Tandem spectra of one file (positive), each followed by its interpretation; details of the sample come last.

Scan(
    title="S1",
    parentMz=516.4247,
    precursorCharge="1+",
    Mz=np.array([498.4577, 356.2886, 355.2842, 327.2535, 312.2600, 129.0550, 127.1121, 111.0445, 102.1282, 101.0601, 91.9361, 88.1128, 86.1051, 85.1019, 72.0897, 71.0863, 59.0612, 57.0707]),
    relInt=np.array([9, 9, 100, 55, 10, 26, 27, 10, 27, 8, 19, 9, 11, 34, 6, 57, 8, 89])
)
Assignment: Tentative formulas, best first: C29H58NO6+ (71% of fragment height). By mass alone: 85.1019 C6H13+, 71.0863 C5H11+, 57.0707 C4H9+. Observed at 8.5 min.

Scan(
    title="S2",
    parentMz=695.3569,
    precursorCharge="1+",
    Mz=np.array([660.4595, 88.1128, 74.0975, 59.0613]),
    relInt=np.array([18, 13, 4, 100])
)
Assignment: By mass alone: 88.1128 C5H14N+, 59.0613 C2H7N2+. Observed at 8.5 min.

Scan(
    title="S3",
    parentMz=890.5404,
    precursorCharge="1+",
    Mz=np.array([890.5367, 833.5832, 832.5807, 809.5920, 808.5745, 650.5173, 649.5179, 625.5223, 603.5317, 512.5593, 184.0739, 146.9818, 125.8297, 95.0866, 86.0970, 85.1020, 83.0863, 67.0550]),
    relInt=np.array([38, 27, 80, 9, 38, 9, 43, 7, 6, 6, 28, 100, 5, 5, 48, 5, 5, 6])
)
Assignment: By mass alone: 86.0970 C5H12N+, 83.0863 C6H11+, 67.0550 C5H7+. Observed at 8.9 min.

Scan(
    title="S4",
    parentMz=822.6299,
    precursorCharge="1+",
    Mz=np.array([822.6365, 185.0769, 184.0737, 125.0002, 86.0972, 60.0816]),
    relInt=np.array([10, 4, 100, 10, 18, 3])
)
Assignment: Fragment formulas: 184.0737 C5H15NO4P+, 125.0002 C2H6O4P+, 86.0972 C5H12N+. Likely the lipid PC O-40:5 (C48H88NO7P, [M+H]+). Observed at 9.1 min.

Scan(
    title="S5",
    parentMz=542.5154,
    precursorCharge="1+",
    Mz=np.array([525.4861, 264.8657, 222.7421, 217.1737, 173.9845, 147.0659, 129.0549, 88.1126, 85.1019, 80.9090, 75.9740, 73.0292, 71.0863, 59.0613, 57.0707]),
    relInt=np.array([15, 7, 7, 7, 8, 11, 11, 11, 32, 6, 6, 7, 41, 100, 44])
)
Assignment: By mass alone: 71.0863 C5H11+, 59.0613 C2H7N2+, 57.0707 C4H9+. Observed at 10.1 min.

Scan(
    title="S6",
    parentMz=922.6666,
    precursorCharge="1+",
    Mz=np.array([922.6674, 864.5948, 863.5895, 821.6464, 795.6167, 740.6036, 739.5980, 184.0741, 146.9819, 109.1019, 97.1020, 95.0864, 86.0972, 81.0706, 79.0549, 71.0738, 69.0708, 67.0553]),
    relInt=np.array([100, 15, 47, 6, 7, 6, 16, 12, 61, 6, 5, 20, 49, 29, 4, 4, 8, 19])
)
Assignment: Best ion formula, uncertain: C54H94NNaO7P+. Another ion of the same compound would help confirm this. Observed at 10.7 min.

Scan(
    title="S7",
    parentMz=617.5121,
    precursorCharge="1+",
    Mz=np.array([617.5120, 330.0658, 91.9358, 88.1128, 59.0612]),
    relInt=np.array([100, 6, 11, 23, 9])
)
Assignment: Best ion formula, uncertain: C37H70NaO5+. Another ion of the same compound would help confirm this. Observed at 11.0 min.

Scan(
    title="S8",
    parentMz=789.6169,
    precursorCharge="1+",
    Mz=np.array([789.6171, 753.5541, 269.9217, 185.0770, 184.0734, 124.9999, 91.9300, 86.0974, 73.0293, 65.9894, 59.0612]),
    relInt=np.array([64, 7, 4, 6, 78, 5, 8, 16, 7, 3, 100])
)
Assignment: By mass alone: 86.0974 C5H12N+, 73.0293 C3H5O2+, 59.0612 C2H7N2+. Observed at 11.5 min.

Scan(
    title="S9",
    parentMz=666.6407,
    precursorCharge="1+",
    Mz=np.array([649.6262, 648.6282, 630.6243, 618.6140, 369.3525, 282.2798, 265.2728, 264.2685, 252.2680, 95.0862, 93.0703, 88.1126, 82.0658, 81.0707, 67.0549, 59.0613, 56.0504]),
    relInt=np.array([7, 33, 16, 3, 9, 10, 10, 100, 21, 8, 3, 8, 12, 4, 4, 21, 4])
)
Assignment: Likely formula C42H83NO4 ([M+H]+, ion C42H84NO4+). Likely class: Sphingolipids. Observed at 11.7 min.

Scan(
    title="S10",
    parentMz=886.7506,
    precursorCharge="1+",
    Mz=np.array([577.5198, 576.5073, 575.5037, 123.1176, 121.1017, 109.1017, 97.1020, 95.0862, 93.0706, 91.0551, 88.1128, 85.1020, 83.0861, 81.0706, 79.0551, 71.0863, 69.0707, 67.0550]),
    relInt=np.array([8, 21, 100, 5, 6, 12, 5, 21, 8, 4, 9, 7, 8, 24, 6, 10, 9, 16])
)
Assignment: Likely formula C55H96O7 ([M+NH4]+, ion C55H100NO7+). Likely class: Glycerolipids. Observed at 12.3 min.

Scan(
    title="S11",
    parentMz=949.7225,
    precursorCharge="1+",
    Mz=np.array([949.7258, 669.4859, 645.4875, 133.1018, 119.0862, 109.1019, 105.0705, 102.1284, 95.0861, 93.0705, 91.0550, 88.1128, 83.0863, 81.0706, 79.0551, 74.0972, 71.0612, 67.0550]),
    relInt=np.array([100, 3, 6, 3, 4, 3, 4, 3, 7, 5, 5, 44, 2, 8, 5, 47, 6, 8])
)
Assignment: Best ion formula, uncertain: C61H98NaO6+. Observed at 12.4 min.

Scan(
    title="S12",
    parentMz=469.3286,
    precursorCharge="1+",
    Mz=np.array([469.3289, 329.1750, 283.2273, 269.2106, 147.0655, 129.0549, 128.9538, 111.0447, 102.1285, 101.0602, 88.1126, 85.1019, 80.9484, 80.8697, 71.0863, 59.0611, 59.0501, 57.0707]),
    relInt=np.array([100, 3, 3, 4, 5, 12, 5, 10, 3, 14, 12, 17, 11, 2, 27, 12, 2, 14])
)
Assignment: Tentative formulas, best first: C25H45N2O6+ (82% of fragment height). By mass alone: 85.1019 C6H13+, 71.0863 C5H11+, 57.0707 C4H9+. Observed at 13.5 min.

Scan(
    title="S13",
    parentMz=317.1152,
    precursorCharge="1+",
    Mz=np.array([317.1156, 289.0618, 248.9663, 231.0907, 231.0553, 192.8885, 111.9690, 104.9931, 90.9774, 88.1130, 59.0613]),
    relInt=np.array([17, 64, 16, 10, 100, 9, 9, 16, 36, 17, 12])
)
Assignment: By mass alone: 88.1130 C5H14N+, 59.0613 C2H7N2+. Observed at 16.8 min.

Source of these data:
Organism: Homo sapiens
Study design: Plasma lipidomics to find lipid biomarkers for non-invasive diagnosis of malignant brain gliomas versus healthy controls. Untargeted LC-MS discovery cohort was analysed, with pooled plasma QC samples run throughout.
Material: plasma
Extract: chloroform/methanol (2:1)
Study: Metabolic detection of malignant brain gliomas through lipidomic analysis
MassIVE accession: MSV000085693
